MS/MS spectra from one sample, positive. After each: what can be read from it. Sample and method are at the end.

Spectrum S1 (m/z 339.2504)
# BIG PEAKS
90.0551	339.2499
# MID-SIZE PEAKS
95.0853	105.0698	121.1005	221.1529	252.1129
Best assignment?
Small ions: 121.1005 C9H13+, 105.0698 C8H9+, 95.0853 C7H11+, 90.0551 C3H8NO2+. RT 892 s.

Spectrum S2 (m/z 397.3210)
# BIG PEAKS
144.0805 [C10H10N+]
# MID-SIZE PEAKS
161.1070 [C10H13N2+]	397.3210 [precursor]
# SMALL PEAKS
105.0698
What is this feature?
C26H41N2O+; most likely C26H40N2O as [M+H]+. No structure assigned. RT 987 s.

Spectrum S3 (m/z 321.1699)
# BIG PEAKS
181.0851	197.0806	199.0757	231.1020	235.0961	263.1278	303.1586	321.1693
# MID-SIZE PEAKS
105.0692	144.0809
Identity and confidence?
Neutral losses: H2O to 303.1586. Small ions: 144.0809 C10H10N+, 105.0692 C8H9+. RT 644 s.

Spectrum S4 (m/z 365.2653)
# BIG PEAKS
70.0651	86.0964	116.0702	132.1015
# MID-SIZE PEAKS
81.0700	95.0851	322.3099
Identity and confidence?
Small ions: 132.1015 C6H14NO2+, 116.0702 C5H10NO2+, 95.0851 C7H11+, 86.0964 C5H12N+, 81.0700 C6H9+, 70.0651 C4H8N+. RT 937 s.

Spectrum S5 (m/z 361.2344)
# BIG PEAKS
121.0646 [C8H9O+]	329.2083 [C19H30NaO3+ (CH4O lost)]	361.2341 [precursor]
# SMALL PEAKS
93.0701 [C7H9+]
Which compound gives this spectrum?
C20H34NaO4+; most likely C20H34O4 as [M+Na]+. No structure assigned. RT 873 s.

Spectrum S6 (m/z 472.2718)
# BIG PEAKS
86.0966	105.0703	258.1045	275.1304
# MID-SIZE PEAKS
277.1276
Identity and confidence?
Small ions: 105.0703 C8H9+, 86.0966 C5H12N+. RT 802 s.

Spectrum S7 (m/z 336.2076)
# BIG PEAKS
292.1439 [C18H18N3O+ (C3H8 lost)]	336.2064 [precursor]
# MID-SIZE PEAKS
161.1196 [C11H15N+•]	174.1274 [C12H16N+ (C9H10N2O lost)]	276.1490 [C18H18N3+ (C3H8O lost)]	306.1604 [C19H20N3O+ (C2H6 lost)]	321.1827 [C20H23N3O+•]
# SMALL PEAKS
105.0703	135.0553 [C7H7N2O+]	304.1809 [C20H22N3+ (CH4O lost)]
Identity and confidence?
[M+H]+ of C21H25N3O; a weak lead is CCc1[nH]c(C=C2N=C(c3ccc[nH]3)C=C2OC)c2c1CCCC2C or something close to it. Likely class: Pyrroles. RT 703 s.
Candidates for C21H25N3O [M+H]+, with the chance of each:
- CCc1[nH]c(C=C2N=C(c3ccc[nH]3)C=C2OC)c2c1CCCC2C (0.17)
- CCC1CCCc2c(C)[nH]c(C=c3[nH]c(=C4C=CC=N4)cc3OC)c21 (in silico) (0.12)
- none of these (0.71)

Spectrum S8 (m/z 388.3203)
# BIG PEAKS
121.0644 [C8H9O+]	388.3201 [precursor]
# MID-SIZE PEAKS
93.0696 [C7H9+]	138.0910 [C8H12NO+]
Best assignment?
C25H42NO2+; most likely C25H41NO2 as [M+H]+. No structure assigned. RT 950 s.

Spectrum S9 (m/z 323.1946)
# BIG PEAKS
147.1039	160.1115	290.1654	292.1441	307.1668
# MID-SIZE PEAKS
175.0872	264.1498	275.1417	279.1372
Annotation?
Best ion formula, uncertain: C20H24N3O+. What was isolated is the M+1 isotope of that ion. RT 662 s.

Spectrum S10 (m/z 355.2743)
# BIG PEAKS
105.0698 [C8H9+]	355.2739 [precursor]
# MID-SIZE PEAKS
120.0802 [C8H10N+]	234.1842 [C15H24NO+ (C8H11N lost)]	255.1485 [C16H19N2O+ (C7H16 lost)]	295.2168 [C20H27N2+ (C3H8O lost)]	312.2311 [C21H30NO+ (C2H5N lost)]
# SMALL PEAKS
149.1199	176.1067 [C11H14NO+ (C12H21N lost)]	326.2464 [C22H32NO+ (CH3N lost)]
Best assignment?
C23H35N2O+; most likely C23H34N2O as [M+H]+. No structure assigned. RT 638 s.

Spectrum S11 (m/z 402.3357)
# BIG PEAKS
121.0647 [C8H9O+]	402.3375 [precursor]
# SMALL PEAKS
93.0709
Best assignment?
Composition C26H44NO2+; not identified further. RT 990 s.

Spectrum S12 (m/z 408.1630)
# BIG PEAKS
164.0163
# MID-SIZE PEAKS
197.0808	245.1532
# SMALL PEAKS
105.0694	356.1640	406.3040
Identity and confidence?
Candidate ion formulas, none certain: C18H27NNaO8+ (84% of fragment height). RT 642 s.

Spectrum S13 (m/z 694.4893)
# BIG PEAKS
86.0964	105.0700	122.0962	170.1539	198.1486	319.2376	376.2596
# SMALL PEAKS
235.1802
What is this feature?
Small ions: 170.1539 C10H20NO+, 122.0962 C8H12N+, 105.0700 C8H9+, 86.0964 C5H12N+. RT 609 s.

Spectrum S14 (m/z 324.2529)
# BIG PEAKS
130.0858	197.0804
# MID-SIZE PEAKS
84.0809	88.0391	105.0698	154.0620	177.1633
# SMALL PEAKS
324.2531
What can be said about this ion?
Best ion formula, uncertain: C19H34NO3+. Some main peaks are unassigned, so the spectrum may be mixed. RT 581 s.

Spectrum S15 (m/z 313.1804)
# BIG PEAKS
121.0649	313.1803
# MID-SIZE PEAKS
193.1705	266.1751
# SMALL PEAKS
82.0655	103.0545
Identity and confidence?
Small ions: 121.0649 C8H9O+, 103.0545 C8H7+, 82.0655 C5H8N+. RT 617 s.

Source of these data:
Sample origin: Pseudoalteromonas
Mass spectrometer: impact II
Sample metadata: extract: Wet; medium: agar; strain: DL2-2.2
Dataset: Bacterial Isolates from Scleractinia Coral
